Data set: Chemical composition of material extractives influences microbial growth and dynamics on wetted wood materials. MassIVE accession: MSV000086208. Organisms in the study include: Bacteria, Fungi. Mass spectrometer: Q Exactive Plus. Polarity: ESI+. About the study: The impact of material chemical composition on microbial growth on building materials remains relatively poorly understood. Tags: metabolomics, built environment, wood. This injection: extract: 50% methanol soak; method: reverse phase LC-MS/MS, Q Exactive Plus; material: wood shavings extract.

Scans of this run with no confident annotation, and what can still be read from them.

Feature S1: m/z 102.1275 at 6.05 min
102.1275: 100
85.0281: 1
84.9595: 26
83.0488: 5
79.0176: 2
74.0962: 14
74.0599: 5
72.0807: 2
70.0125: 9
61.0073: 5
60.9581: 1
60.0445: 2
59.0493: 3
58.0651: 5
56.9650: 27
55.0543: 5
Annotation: The ion is C6H16N+.

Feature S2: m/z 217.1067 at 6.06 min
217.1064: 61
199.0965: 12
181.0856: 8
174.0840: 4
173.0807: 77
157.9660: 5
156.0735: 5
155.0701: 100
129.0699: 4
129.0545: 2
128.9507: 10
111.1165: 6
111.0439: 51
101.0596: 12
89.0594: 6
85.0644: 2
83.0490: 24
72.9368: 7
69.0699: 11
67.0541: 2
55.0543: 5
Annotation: Tentatively Lactone G (AA-DEG), O=C1CCCCC(=O)OCCOCCO1 (C10H16O5, [M+H]+). (p = 0.61).
Chance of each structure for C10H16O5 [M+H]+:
  Lactone G (AA-DEG), O=C1CCCCC(=O)OCCOCCO1: 0.61
  something else: 0.39
Assigned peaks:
  55.0543 = C4H7+
  69.0699 = C5H9+
  83.0490 = C5H7O+
  89.0594 = C4H9O2+
  101.0596 = C5H9O2+
  111.0439 = C6H7O2+
  111.1165 = C8H15+
  155.0701 = C8H11O3+ loss of C2H6O2
  173.0807 = C8H13O4+ loss of C2H4O
  181.0856 = C10H13O3+ loss of 2 H2O
  199.0965 = C10H15O4+ loss of H2O
  217.1064 = precursor

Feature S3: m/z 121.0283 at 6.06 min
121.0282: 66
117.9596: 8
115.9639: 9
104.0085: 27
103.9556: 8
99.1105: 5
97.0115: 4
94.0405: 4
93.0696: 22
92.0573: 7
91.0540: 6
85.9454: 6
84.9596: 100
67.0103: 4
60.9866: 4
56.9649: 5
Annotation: Ion formula probably C7H5O2+. May be an in-source fragment. Much of the strong signal is not assigned to this ion.

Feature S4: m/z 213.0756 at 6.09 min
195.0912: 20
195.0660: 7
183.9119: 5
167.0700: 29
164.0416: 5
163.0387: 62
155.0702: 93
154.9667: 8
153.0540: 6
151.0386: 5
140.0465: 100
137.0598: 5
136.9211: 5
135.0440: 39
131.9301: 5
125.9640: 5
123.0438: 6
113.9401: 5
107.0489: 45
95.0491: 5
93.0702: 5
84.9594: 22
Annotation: Likely Danielone, COc1cc(C(=O)CO)cc(OC)c1O (C10H12O5, [M+H]+). (p = 0.74).
Chance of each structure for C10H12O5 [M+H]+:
  Danielone, COc1cc(C(=O)CO)cc(OC)c1O: 0.74
  something else: 0.26
Assigned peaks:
  93.0702 = C7H9+
  95.0491 = C6H7O+
  107.0489 = C7H7O+
  123.0438 = C7H7O2+ loss of C3H6O3
  135.0440 = C8H7O2+ methylenedioxybenzyl or methoxybenzoyl
  137.0598 = C8H9O2+ loss of C2H4O3
  140.0465 = C7H8O3+•
  151.0386 = C8H7O3+ loss of C2H6O2
  153.0540 = C8H9O3+ loss of C2H4O2
  155.0702 = C8H11O3+ loss of C2H2O2
  163.0387 = C9H7O3+ loss of CH6O2
  167.0700 = C9H11O3+ loss of CH2O2
  195.0660 = C10H11O4+ loss of H2O

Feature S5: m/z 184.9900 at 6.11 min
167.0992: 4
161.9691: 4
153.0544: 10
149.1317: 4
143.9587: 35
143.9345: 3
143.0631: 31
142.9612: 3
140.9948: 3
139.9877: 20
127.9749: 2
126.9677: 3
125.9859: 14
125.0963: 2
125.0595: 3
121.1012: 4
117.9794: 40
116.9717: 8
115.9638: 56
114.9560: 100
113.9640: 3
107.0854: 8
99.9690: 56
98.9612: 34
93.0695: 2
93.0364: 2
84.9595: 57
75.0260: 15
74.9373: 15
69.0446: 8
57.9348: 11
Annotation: Reads as inorganic or metal-containing ion. (p = 0.80)

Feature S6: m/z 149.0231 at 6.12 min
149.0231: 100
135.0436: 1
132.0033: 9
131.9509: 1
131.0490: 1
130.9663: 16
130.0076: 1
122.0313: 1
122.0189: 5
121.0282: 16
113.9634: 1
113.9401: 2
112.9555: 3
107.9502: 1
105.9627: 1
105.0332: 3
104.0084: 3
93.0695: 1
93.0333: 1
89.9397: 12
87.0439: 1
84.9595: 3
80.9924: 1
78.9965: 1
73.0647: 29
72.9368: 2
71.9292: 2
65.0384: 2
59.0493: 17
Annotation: Ion formula probably C8H5O3+. May be an in-source fragment.

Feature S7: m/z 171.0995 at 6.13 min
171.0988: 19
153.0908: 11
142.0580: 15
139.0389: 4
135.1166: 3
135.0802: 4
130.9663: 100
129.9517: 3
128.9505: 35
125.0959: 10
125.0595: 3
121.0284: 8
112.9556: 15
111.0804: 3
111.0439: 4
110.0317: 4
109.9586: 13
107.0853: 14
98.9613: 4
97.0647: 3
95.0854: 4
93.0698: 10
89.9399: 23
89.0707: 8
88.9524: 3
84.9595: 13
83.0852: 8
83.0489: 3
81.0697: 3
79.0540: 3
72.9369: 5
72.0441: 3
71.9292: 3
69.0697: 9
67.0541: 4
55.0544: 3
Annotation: Low-mass fragments fit 107.0853 C8H11+, 93.0698 C7H9+, 83.0852 C6H11+, 69.0697 C5H9+.

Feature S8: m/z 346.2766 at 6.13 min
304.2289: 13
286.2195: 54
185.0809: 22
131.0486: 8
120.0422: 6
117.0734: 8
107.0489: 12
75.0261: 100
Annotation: Formula candidates: C19H40NO2S+ (score 0.14, explains 81%). Neutral losses: C3H6 to 304.2289.

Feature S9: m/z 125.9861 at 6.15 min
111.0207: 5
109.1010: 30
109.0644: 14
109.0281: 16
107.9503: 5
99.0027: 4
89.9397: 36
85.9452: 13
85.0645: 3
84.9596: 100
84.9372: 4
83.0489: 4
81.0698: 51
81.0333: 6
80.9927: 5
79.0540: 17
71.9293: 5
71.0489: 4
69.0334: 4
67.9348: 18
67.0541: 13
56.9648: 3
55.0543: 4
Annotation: No annotation.

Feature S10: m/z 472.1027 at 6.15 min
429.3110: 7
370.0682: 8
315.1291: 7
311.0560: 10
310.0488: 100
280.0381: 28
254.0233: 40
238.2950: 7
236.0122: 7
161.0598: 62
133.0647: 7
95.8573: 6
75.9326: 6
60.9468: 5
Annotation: Formula candidates: C18H22N3O10S+ (score 0.16, explains 78%). Neutral losses: C6H10O5 to 310.0488.

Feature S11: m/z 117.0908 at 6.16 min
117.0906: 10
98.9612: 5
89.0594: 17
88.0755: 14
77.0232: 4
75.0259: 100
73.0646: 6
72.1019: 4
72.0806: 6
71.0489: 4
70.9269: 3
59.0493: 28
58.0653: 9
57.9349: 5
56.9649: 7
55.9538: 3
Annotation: The ion is C6H13O2+. This ion alone may not settle the call. Much of the strong signal is not assigned to this ion.

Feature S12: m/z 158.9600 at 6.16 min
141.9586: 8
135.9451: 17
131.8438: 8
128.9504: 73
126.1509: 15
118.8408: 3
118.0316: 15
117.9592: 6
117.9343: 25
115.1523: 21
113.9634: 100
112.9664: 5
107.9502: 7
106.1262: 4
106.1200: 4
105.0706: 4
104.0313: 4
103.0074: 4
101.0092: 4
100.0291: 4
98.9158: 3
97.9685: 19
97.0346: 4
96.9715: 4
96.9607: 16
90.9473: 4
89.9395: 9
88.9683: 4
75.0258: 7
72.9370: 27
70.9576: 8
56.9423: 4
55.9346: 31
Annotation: Reads as inorganic or metal-containing ion. (p = 0.80)

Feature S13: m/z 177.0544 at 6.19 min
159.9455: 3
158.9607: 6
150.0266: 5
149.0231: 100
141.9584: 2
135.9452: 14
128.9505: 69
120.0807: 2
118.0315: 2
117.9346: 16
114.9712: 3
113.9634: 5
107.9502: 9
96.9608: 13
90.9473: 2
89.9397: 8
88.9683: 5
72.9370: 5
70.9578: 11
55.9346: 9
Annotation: Tentatively Monoethyl phthalate, CCOC(=O)c1ccccc1C(=O)O (C10H10O4, [M+H-H2O]+). Much of the strong signal is not assigned to this ion.

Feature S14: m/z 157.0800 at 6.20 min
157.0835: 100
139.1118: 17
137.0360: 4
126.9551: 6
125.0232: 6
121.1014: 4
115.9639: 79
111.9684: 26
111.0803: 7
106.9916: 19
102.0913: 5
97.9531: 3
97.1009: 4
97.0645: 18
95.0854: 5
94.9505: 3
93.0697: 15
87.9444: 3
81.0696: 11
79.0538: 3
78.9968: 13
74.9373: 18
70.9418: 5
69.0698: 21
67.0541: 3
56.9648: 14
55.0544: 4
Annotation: Low-mass fragments fit 97.1009 C7H13+, 95.0854 C7H11+, 93.0697 C7H9+, 81.0696 C6H9+, 69.0698 C5H9+.

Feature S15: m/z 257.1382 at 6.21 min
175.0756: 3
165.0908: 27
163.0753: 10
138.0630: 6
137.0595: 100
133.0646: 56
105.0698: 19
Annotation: Tentatively 2-[4-(3-Hydroxypropyl)-2-methoxyphenoxy]-1,3-propanediol, COc1cc(CCCO)ccc1OC(CO)CO (C13H20O5, [M+H]+). (p = 0.65).
Chance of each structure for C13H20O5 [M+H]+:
  2-[4-(3-Hydroxypropyl)-2-methoxyphenoxy]-1,3-propanediol, COc1cc(CCCO)ccc1OC(CO)CO: 0.65
  something else: 0.35
Assigned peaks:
  105.0698 = C8H9+
  133.0646 = C9H9O+
  137.0595 = C8H9O2+
  163.0753 = C10H11O2+ loss of C3H10O3
  165.0908 = C10H13O2+ loss of C3H8O3

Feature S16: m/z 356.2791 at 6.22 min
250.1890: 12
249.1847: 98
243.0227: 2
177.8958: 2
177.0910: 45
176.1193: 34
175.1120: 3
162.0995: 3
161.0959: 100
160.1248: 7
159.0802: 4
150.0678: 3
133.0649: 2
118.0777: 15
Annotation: Tentatively 1,4-bis(2-tert-butylperoxypropan-2-yl)benzene, CC(C)(C)OOC(C)(C)c1ccc(C(C)(C)OOC(C)(C)C)cc1 (C20H34O4, [M+NH4]+). (p = 0.57).
Chance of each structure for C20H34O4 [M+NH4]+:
  1,4-bis(2-tert-butylperoxypropan-2-yl)benzene, CC(C)(C)OOC(C)(C)c1ccc(C(C)(C)OOC(C)(C)C)cc1: 0.57
  something else: 0.43
Assigned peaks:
  118.0777 = C9H10+•
  161.0959 = C11H13O+
  176.1193 = C12H16O+•
  177.0910 = C11H13O2+
